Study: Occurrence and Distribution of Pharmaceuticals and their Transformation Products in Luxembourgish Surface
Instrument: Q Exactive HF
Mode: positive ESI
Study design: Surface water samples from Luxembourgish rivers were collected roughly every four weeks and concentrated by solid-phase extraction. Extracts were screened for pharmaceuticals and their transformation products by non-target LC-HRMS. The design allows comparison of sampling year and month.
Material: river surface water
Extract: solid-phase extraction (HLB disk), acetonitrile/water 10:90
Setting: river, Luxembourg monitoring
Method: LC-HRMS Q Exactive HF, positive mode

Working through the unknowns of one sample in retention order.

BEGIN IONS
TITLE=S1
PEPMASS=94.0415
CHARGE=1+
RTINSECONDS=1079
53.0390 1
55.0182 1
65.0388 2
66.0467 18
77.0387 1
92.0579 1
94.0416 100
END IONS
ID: Losses from the precursor: CO to 66.0467. Small ions: 65.0388 C5H5+, 55.0182 C3H3O+, 53.0390 C4H5+.

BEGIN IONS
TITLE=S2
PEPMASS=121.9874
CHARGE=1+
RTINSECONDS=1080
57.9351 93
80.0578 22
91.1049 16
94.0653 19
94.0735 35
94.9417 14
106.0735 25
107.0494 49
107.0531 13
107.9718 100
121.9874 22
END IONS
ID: Reads as inorganic or metal-containing ion. A better scan would help confirm this.

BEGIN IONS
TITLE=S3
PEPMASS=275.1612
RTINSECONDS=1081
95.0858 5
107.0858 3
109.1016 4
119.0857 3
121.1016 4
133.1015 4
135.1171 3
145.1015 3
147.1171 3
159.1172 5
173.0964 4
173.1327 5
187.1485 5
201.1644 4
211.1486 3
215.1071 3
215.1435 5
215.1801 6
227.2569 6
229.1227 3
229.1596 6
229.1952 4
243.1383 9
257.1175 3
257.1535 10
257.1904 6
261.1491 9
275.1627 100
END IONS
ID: Small ions: 147.1171 C11H15+, 135.1171 C10H15+, 133.1015 C10H13+, 121.1016 C9H13+, 119.0857 C9H11+, 109.1016 C8H13+, 107.0858 C8H11+, 95.0858 C7H11+.

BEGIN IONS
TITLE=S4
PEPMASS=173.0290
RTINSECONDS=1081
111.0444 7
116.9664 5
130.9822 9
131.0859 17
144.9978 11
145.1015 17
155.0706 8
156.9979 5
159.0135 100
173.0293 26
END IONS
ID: Losses from the precursor: C2H4 to 144.9978. Small ions: 111.0444 C6H7O2+.

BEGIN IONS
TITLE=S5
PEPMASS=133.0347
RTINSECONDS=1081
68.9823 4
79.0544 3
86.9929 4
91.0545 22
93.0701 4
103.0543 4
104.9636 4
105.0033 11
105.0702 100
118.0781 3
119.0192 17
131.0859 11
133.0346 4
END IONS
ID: Probably not a sample metabolite as such: magnesium adduct ion, MgC3H9O4+. A better scan would help confirm this.

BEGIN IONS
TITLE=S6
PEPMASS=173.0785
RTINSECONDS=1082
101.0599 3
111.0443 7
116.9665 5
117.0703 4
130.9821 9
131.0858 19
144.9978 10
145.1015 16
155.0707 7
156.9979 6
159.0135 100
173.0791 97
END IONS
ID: Ion formula probably C6H14NaO4+. Another ion of the same compound would help confirm this.

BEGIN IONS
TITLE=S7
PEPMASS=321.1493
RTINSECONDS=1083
69.0701 6 C5H9+
81.0701 8 C6H9+
83.0857 6 C6H11+
95.0858 12 C7H11+
107.0857 11 C8H11+
109.1013 11 C8H13+
119.0858 8 C9H11+
121.1014 9 C9H13+
123.1170 7 C9H15+
133.1015 7 C10H13+
135.1172 8 C10H15+
145.1015 6 C11H13+
147.1172 5 C11H15+
149.1328 6
159.1173 6 C12H15+
257.1358 5
257.1907 6
261.1856 5
275.1435 8 C20H19O+
275.2010 9
275.2374 7
285.1845 7
289.1783 7
303.1395 19 C21H19O2+
303.1755 5
303.1920 10
303.2320 31
321.1493 100 precursor
END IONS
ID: Ion formula probably C21H21O3+. A better scan would help confirm this.

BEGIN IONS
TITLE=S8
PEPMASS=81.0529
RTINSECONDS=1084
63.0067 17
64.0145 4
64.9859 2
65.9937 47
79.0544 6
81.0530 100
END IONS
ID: Ion formula probably C5H6N+. What was isolated is the M+1 isotope of that ion.

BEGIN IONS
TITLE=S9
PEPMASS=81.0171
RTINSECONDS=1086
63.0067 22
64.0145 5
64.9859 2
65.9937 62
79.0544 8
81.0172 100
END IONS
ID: Losses from the precursor: H2O to 63.0067.

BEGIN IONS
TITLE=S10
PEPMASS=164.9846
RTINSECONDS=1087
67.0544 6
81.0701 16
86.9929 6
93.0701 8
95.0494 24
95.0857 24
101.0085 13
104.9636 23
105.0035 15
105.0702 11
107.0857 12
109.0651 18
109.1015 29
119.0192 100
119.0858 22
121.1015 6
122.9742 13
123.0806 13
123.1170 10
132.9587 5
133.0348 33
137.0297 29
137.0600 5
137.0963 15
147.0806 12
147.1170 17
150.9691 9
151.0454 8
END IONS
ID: Losses from the precursor: C2H2O to 122.9742, C2H4O2 to 104.9636.

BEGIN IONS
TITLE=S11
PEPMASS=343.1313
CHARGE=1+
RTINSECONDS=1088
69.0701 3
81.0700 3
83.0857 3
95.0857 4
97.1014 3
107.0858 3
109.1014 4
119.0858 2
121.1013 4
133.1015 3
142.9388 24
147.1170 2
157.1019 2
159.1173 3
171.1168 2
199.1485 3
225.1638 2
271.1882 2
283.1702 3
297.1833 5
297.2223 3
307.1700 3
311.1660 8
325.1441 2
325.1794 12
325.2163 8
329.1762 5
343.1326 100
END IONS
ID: Small ions: 171.1168 C13H15+, 159.1173 C12H15+, 157.1019 C12H13+, 147.1170 C11H15+, 133.1015 C10H13+, 121.1013 C9H13+, 119.0858 C9H11+, 109.1014 C8H13+, 107.0858 C8H11+, 97.1014 C7H13+, 95.0857 C7H11+, 83.0857 C6H11+, 81.0700 C6H9+, 69.0701 C5H9+.

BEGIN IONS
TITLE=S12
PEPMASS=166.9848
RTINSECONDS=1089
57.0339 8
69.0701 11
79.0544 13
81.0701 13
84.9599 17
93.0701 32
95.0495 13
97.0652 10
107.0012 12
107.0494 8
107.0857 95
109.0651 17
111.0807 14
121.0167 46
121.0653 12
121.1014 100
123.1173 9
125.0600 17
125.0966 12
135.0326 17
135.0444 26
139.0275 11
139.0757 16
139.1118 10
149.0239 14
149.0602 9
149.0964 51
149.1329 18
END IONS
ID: Reads as inorganic or metal-containing ion. A better scan would help confirm this.

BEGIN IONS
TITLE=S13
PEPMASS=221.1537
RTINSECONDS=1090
69.0700 6 C5H9+
81.0701 13 C6H9+
91.0544 11 C7H7+
93.0702 8 C7H9+
95.0856 11 C7H11+
105.0701 29 C8H9+
107.0858 11 C8H11+
109.1014 10 C8H13+
119.0859 17 C9H11+
121.1013 12 C9H13+
129.0701 91
133.1014 17 C10H13+
135.1170 9 C10H15+
143.0857 26 C11H11+
147.1170 22 C11H15+
159.1171 7 C12H15+
161.0962 10 C11H13O+
161.1328 55 C12H17+
165.0914 9 C10H13O2+
175.1121 6 C12H15O+
175.1485 45 C13H19+
185.1332 7 C14H17+
192.0937 15
193.1015 14
203.1434 26 C14H19O+
203.1795 12
206.1096 9
221.1535 100 precursor
END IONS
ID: Composition C14H21O2+; not identified further.

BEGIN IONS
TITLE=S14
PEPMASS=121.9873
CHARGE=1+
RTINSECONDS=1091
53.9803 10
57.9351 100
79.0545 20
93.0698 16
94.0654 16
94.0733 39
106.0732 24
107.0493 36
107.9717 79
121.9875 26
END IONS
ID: Reads as inorganic or metal-containing ion. A better scan would help confirm this.

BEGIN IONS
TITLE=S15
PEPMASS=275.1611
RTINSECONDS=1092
57.0702 12 C4H9+
95.0857 5 C7H11+
109.1013 6 C8H13+
135.1169 4 C10H15+
145.1012 5 C11H13+
147.1170 4 C11H15+
159.1171 29 C12H15+
161.1326 4 C12H17+
163.1121 11 C11H15O+
173.1327 23 C13H17+
175.1120 18 C12H15O+
177.1277 9 C12H17O+
187.1483 4 C14H19+
191.0817 6
201.1277 52 C14H17O+
201.1641 4 C15H21+
205.1226 10 C13H17O2+
215.1435 19 C15H19O+
215.1798 10
219.1382 8 C14H19O2+
229.1229 7
229.1589 8
229.1956 5
243.1382 8
257.1532 16
257.1900 16
261.1488 11
275.1624 100 precursor
END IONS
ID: Ion formula probably C15H24NaO3+. Another ion of the same compound would help confirm this.

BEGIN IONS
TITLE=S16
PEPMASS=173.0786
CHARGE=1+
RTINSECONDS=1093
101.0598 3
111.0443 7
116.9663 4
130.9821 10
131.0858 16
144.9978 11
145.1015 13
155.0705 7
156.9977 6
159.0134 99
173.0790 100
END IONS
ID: Ion formula probably C6H14NaO4+. Another ion of the same compound would help confirm this.

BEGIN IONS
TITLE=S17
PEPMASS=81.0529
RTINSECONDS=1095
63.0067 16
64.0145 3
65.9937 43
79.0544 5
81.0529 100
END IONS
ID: Ion formula probably C5H6N+. What was isolated is the M+1 isotope of that ion.

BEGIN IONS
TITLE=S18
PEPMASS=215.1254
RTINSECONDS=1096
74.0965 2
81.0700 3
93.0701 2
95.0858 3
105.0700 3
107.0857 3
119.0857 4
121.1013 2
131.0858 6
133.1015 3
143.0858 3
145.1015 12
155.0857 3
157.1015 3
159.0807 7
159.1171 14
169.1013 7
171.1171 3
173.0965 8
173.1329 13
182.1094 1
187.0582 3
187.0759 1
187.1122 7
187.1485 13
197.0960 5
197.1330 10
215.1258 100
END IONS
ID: Small ions: 74.0965 C4H12N+.

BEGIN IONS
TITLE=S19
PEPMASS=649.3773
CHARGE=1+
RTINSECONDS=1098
505.3355 20 C24H50NaO9+
577.3569 100
649.3779 95 precursor
END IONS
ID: Ion formula probably C30H58NaO13+.
